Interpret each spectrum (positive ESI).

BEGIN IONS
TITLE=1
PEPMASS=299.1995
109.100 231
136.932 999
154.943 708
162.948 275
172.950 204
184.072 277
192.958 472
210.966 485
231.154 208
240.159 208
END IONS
Ion formula probably C20H27O2+. The call may need more than this one scan. Some main peaks are unassigned, so the spectrum may be mixed. Observed at 9.4 min.

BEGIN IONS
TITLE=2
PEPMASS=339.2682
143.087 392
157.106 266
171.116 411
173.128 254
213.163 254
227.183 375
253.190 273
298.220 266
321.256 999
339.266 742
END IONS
Losses from the precursor: H2O to 321.256. Ion formula probably C24H35O+. Some main peaks are unassigned, so the spectrum may be mixed. Observed at 8.0 min.

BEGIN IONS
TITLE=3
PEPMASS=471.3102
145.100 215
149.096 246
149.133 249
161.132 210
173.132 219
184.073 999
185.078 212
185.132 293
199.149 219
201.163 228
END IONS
By mass alone: 173.132 C13H17+, 161.132 C12H17+, 149.133 C11H17+, 149.096 C10H13O+. No formula scored well. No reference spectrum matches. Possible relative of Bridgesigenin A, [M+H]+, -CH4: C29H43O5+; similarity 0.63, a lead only. Observed at 7.8 min.

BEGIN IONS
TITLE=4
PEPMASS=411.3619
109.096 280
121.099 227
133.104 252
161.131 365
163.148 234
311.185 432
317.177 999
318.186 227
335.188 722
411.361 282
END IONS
Ion formula probably C29H47O+. This scan alone may not settle the call. Some main peaks are unassigned, so the spectrum may be mixed. Observed at 10.6 min.

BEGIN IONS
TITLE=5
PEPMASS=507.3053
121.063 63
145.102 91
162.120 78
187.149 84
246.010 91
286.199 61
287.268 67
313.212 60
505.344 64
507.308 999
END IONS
Ion formula probably C30H44NaO5+. This ion alone may not settle the call. Observed at 7.8 min.

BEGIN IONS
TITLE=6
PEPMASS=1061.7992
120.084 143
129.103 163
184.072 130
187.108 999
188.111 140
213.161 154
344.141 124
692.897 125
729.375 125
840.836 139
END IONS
No formula scored well. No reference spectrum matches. Observed at 9.1 min.

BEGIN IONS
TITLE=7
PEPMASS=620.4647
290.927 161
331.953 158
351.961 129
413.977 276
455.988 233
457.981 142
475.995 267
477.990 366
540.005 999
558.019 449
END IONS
Composition C33H67NO7P+; not identified further. This scan alone may not settle the call. Some main peaks are unassigned, so the spectrum may be mixed. Observed at 12.7 min.

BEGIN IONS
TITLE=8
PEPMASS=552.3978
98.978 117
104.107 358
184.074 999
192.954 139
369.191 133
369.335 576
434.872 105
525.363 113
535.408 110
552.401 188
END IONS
Tentatively the lipid LPC 20:0 (C28H58NO7P, [M+H]+). This scan alone may not settle the call. Observed at 10.2 min.

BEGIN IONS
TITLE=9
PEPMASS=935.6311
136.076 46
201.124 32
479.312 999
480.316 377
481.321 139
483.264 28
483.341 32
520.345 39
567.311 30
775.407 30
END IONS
Ion formula probably C58H88NaO8+. Observed at 8.4 min.

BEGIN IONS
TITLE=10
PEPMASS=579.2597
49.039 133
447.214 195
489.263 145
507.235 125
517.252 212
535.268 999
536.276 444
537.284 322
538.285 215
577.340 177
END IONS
Losses from the precursor: CO2 to 535.268, C5H8O4 to 447.214. No formula scored well. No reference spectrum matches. Observed at 9.8 min.

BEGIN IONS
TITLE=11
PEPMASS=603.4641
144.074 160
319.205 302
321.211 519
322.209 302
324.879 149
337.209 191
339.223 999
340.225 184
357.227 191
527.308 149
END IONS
No formula scored well. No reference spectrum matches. Observed at 11.9 min.

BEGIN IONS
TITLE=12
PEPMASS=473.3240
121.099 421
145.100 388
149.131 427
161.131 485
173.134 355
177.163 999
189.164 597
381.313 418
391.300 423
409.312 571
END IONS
Ion formula probably C29H45O5+. Observed at 7.9 min.

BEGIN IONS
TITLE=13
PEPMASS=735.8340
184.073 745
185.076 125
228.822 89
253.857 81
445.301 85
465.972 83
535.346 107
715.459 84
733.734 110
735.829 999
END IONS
No formula scored well. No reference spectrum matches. Observed at 14.1 min.

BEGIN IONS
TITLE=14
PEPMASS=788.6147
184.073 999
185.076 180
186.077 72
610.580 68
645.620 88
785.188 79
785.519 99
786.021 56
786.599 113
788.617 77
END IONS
Likely formula C44H86NO8P ([M+H]+, ion C44H87NO8P+). Likely class: Glycerophospholipids. Observed at 13.7 min.

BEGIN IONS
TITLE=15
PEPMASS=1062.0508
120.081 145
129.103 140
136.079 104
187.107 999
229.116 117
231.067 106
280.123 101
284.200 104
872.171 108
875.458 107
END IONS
No formula scored well. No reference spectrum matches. Observed at 9.0 min.

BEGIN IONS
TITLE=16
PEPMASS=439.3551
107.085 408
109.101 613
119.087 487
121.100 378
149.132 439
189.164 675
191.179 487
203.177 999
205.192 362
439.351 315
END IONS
Composition C30H47O2+; not identified further. Some main peaks are unassigned, so the spectrum may be mixed. Observed at 10.3 min.

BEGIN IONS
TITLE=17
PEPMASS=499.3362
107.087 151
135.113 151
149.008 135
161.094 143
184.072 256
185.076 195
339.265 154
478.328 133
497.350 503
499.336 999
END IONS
No formula scored well. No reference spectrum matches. Observed at 8.3 min.

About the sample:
Organism: Mus musculus
Mass spectrometer: maXis
Preparation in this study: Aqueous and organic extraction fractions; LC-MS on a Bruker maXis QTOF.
Extract: aqueous
Project: Mouse dataset
Tags: Mouse
